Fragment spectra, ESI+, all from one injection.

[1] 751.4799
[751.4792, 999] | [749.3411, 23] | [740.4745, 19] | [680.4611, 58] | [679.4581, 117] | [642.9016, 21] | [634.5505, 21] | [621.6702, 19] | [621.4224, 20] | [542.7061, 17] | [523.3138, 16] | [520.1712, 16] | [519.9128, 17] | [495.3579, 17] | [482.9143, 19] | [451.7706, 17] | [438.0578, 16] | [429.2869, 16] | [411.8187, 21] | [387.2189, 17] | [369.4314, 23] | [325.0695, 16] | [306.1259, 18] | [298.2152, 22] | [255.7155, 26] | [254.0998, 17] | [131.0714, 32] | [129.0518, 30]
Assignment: Best ion formula, uncertain: C36H72NaO14+. This ion alone may not settle the call. Observed at 365 s.

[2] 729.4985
[716.5099, 105] | [648.1246, 86] | [571.8546, 89] | [523.9052, 104] | [491.2379, 85] [C19H39O14+] | [460.1040, 91] | [449.8288, 85] | [445.9662, 88] | [437.6626, 104] | [425.3309, 91] | [268.1609, 96] | [233.1748, 196] [C12H25O4+] | [214.0835, 108] | [209.1236, 96] | [200.0412, 86] | [175.1349, 220] | [143.1110, 100] | [133.0849, 107] [C6H13O3+] | [132.0731, 187] | [131.0708, 999] [C6H11O3+] | [125.0191, 86] | [120.9709, 85] | [117.0928, 326] | [115.0742, 152] [C6H11O2+] | [110.1067, 102] | [103.0737, 158] | [101.1025, 91] | [87.0410, 96]
Assignment: Best ion formula, uncertain: C36H73O14+. Observed at 367 s.
Ranked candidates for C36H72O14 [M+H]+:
  CC(O)COC(C)COC(C)COC(C)COC(C)COC(C)COC(C)COC(C)COC(C)COC(C)COC(C)COCCC(=O)O, p=0.14
  CCCCCCCCCCOCCOCCOCCOCCOCCOCCOCCOCCOCCOCCOCCOCCOC(C)=O, p=0.05
  other, p=0.81

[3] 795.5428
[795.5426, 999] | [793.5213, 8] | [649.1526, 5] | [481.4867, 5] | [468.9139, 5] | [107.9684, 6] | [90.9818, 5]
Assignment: Best ion formula, uncertain: C39H80NaO14+. This ion alone may not settle the call. Observed at 381 s.

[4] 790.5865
[790.5848, 287] [C39H84NO14+ (precursor)] | [775.5652, 86] | [774.5406, 86] | [773.5629, 70] [C39H81O14+ loss of NH3] | [773.3853, 69] | [710.9170, 83] | [644.0162, 93] | [638.0712, 76] | [557.2907, 71] | [518.9794, 69] | [349.2562, 102] [C18H37O6+] | [291.2180, 89] [C15H31O5+] | [247.1547, 81] [C12H23O5+] | [233.1745, 308] [C12H25O4+] | [189.1153, 120] | [181.1062, 69] [C7H17O5+] | [176.1358, 68] | [175.1329, 508] [C9H19O3+] | [165.0939, 77] | [141.0598, 74] | [131.0713, 418] [C6H11O3+] | [119.1030, 100] | [118.0951, 187] | [117.0912, 999] [C6H13O2+] | [115.0760, 112] [C6H11O2+] | [103.0743, 164] [C5H11O2+] | [101.0945, 68] | [99.0784, 95]
Assignment: [M+NH4]+ of C39H80O14; best candidate, uncertain: CC(O)COC(C)COC(C)COC(C)COC(C)COC(C)COC(C)COC(C)COC(C)COC(C)COC(C)COC(C)COC(C)CO. This scan alone may not settle the call. Observed at 381 s.
Ranked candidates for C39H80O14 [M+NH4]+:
  CC(O)COC(C)COC(C)COC(C)COC(C)COC(C)COC(C)COC(C)COC(C)COC(C)COC(C)COC(C)COC(C)CO, p=0.65
  other, p=0.35

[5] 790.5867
[790.5908, 279] [C39H84NO14+ (precursor)] | [774.5380, 142] | [602.0241, 94] | [509.9604, 80] | [435.0711, 81] | [407.3083, 138] | [398.0446, 85] | [350.2590, 81] | [309.2345, 90] | [291.2129, 117] [C22H27+] | [267.9267, 84] | [256.9761, 92] | [247.1597, 98] | [234.1784, 163] | [233.1736, 212] [C12H25O4+] | [192.9294, 85] | [189.1110, 134] [C9H17O4+] | [175.1321, 594] [C9H19O3+] | [172.1030, 88] | [132.0754, 113] | [131.0704, 472] [C6H11O3+] | [118.0975, 138] | [117.0918, 999] [C6H13O2+] | [115.0770, 85] | [109.9733, 94] | [103.0745, 105] [C5H11O2+] | [101.0952, 84] [C6H13O+] | [87.0466, 96]
Assignment: [M+NH4]+ of C39H80O14; best candidate, uncertain: CC(O)COC(C)COC(C)COC(C)COC(C)COC(C)COC(C)COC(C)COC(C)COC(C)COC(C)COC(C)COC(C)CO. This scan alone may not settle the call. Observed at 383 s.
Ranked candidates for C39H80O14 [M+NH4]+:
  CC(O)COC(C)COC(C)COC(C)COC(C)COC(C)COC(C)COC(C)COC(C)COC(C)COC(C)COC(C)COC(C)CO, p=0.65
  other, p=0.35

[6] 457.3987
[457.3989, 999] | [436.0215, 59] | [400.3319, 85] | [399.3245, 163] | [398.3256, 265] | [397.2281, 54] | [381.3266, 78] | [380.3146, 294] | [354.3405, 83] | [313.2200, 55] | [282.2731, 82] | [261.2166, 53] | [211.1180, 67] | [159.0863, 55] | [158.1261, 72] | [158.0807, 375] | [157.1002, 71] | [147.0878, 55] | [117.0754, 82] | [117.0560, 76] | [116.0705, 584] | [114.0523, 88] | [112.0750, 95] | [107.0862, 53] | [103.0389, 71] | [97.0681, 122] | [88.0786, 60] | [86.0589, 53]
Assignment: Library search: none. Formula candidates: C26H53N2O4+, score 0.24. Losses from the precursor: C3H9N to 398.3256. Small ions: 116.0705 C5H10NO2+, 107.0862 C8H11+, 103.0389 C4H7O3+, 86.0589 C4H8NO+. Observed at 384 s.

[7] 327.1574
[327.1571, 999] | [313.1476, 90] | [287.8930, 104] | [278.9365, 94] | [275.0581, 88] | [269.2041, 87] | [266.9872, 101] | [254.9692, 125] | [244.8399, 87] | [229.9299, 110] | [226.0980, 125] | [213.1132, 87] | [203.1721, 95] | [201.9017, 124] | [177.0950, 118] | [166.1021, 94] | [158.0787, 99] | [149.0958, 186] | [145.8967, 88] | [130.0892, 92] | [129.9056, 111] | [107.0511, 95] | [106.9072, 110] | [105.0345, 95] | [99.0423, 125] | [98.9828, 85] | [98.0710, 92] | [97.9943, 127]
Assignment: Best ion formula, uncertain: C18H24NaO4+. This ion alone may not settle the call. Observed at 387 s.

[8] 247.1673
[207.0502, 93] | [205.1293, 80] | [196.0098, 108] | [189.1155, 98] | [185.9382, 75] | [182.1164, 95] | [172.9435, 75] | [171.0557, 76] | [165.1187, 102] | [163.0973, 102] [C8H11N4+ loss of C4H8N2] | [156.8885, 98] | [155.0634, 91] | [149.9882, 85] | [149.0789, 81] | [148.0874, 180] [C8H10N3+ loss of C4H9N3] | [144.0939, 159] | [143.0844, 171] | [141.0741, 91] | [138.9474, 103] | [130.0846, 108] | [128.0682, 146] | [124.0870, 999] [C6H10N3+] | [107.0592, 120] [C6H7N2+] | [101.0606, 97] | [97.9962, 108] | [93.0703, 107] [C7H9+] | [87.0392, 120] | [84.0438, 107]
Assignment: Best ion formula, uncertain: C12H19N6+. The call may need more than this one scan. Observed at 389 s.

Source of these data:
Acquired on: maXis
Preparation in this study: Rhizosphere extracted with 80% methanol; maXis QTOF, C18 column, positive mode, 5 µL injection.
Sample metadata: extract: 80% methanol; run type: medium control; method: C18 column, positive mode, maXis
Project: 2015 10 05 BacilliInteractions
Accession: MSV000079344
